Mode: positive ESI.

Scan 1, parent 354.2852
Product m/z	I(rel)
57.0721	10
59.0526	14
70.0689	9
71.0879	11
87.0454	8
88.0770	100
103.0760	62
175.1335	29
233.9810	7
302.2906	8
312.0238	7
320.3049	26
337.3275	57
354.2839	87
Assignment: Best ion formula, uncertain: C17H40NO6+. The call may need more than this one scan. tR 4.1 min.

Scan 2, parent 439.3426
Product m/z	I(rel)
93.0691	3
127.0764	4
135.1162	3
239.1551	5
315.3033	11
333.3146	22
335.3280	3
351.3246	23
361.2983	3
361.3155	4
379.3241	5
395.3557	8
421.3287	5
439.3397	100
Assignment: Best ion formula, uncertain: C26H47O5+. A better scan would help confirm this. tR 4.1 min.
Chance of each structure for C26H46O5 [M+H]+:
- CCCCCCCCCCCCCCCCCC=C1CC(CO)(COC(C)=O)OC1=O, p=0.15
- none of these, p=0.85
Fragment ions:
- m/z 93.0691 C7H9+
- m/z 127.0764 C7H11O2+
- m/z 135.1162 C10H15+
- m/z 315.3033 C23H39+
- m/z 333.3146 C23H41O+
- m/z 351.3246 C23H43O2+
- m/z 439.3397 C26H47O5+ (precursor)

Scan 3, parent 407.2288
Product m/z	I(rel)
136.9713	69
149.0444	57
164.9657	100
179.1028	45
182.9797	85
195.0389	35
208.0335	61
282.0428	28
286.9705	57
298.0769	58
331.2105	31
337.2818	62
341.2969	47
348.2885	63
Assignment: Best ion formula, uncertain: C20H39O4S2+. tR 4.1 min.

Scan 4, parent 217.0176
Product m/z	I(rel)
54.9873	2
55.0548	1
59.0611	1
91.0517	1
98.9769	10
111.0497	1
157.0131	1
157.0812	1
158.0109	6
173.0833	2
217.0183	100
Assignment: Likely iron adduct ion: FeC10H11NO+. tR 4.2 min.

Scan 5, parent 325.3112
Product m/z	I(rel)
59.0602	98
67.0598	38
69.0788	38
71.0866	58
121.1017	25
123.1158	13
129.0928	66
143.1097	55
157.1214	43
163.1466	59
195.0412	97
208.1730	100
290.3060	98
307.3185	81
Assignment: Small ions: 121.1017 C9H13+, 71.0866 C5H11+, 59.0602 C2H7N2+. No formula scored well. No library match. tR 4.2 min.

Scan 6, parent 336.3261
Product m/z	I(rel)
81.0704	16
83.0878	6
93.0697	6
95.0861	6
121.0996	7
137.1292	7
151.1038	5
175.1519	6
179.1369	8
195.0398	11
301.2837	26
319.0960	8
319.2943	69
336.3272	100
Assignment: The ion is C22H42NO+. A better scan would help confirm this. tR 4.2 min.

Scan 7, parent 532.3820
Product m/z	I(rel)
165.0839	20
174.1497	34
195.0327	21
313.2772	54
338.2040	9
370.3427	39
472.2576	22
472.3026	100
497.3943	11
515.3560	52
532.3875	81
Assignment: Losses from the precursor: NH3 to 515.3560. Small ions: 174.1497 C9H20NO2+. No formula scored well. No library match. tR 4.2 min.

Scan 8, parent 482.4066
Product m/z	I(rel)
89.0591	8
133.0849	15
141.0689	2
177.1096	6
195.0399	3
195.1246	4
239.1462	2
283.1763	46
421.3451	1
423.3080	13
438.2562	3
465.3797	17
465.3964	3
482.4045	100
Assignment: Ion C25H56NO7+, likely [M+NH4]+ of C25H52O7; structure open. A better scan would help confirm this. tR 4.2 min.
Chance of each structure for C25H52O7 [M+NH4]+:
- CCCCCCCCCCCCCOCCOCCOCCOCCOCCOCCO, p=0.21
- CCCCCCCCCCCC(C)OCCOCCOCCOCCOCCOCCO (in silico), p=0.07
- none of these, p=0.72
Fragment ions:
- m/z 283.1763 C12H27O7+
- m/z 465.3797 C25H53O7+
- m/z 482.4045 C25H56NO7+ (precursor)

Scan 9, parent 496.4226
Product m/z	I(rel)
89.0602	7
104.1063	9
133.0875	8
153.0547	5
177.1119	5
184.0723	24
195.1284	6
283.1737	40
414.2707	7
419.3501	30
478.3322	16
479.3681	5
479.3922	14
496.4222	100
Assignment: Small ions: 104.1063 C5H14NO+, 89.0602 C4H9O2+. No formula scored well. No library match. tR 4.2 min.

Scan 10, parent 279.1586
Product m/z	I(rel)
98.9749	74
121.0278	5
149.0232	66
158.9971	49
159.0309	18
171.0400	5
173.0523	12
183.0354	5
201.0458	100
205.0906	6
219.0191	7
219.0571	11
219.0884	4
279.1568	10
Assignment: Likely calcium adduct ion: CaC10H27N2O4+. tR 4.2 min.

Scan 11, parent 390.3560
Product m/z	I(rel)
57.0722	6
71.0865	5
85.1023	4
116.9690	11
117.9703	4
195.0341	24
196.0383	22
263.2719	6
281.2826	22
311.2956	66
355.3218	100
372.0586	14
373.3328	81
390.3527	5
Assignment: A weak lead: MG 19:0, C22H44O4, [M+NH4]+. A better scan would help confirm this. tR 4.3 min.
Fragment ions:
- m/z 71.0865 C5H11+
- m/z 281.2826 C19H37O+
- m/z 311.2956 C20H39O2+
- m/z 355.3218 C22H43O3+
- m/z 373.3328 C22H45O4+

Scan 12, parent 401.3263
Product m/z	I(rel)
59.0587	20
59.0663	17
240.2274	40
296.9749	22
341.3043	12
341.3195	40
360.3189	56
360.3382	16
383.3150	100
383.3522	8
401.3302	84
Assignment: Best ion formula, uncertain: C23H45O5+. A better scan would help confirm this. tR 4.3 min.

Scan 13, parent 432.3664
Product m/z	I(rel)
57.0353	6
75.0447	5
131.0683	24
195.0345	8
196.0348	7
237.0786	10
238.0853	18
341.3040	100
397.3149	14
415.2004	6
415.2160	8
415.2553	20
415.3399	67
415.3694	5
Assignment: Best ion formula, uncertain: C24H50NO5+. tR 4.3 min.
Fragment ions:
- m/z 75.0447 C3H7O2+
- m/z 341.3040 C21H41O3+
- m/z 415.3399 C24H47O5+

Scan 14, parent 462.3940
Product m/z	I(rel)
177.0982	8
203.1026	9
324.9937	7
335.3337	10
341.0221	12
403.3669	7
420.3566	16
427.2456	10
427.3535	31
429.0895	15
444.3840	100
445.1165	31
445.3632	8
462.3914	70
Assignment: The ion is C29H52NO3+. A better scan would help confirm this. tR 4.3 min.

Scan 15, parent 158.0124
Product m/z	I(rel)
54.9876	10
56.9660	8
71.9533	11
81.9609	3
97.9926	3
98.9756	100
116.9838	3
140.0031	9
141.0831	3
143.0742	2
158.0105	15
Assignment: Reads as inorganic or metal-containing ion. tR 4.3 min.

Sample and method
Source: Homo sapiens
Method: positive mode QTOF
Material: fasted plasma
Clinical group: bipolar disorder (type I)
Data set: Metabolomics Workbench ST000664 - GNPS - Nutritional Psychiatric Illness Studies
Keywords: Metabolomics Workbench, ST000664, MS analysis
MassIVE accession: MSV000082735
